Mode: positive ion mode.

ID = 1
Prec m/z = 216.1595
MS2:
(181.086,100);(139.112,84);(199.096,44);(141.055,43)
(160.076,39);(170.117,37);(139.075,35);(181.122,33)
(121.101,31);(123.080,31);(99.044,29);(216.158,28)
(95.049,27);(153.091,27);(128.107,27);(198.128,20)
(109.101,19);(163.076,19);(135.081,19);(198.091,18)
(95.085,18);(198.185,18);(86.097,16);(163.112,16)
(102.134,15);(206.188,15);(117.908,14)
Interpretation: The ion is C11H22NO3+. Estimated probability 0.93. Observed at 4.3 min.
Peaks:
- 95.049: C6H7O+ loss of C5H15NO2
- 95.085: C7H11+ loss of C4H11NO3
- 99.044: C5H7O2+ loss of C6H15NO
- 109.101: C8H13+ loss of C3H9NO3
- 121.101: C9H13+ loss of C2H9NO3
- 123.080: C8H11O+ loss of C3H11NO2
- 135.081: C9H11O+ loss of C2H11NO2
- 139.075: C8H11O2+ loss of C3H11NO
- 139.112: C9H15O+ loss of C2H7NO2
- 153.091: C9H13O2+ loss of C2H9NO
- 163.112: C11H15O+ loss of 2 H2O + NH3
- 170.117: C9H16NO2+ loss of C2H6O
- 181.122: C11H17O2+ loss of H2O + NH3
- 216.158: precursor

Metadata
Source given for the study: environmental samples
Acquired on: Q Exactive
Setting: coral reef
Material: reef water dissolved organic matter
Project: Moorea2021 Diel PearlJam Recharge
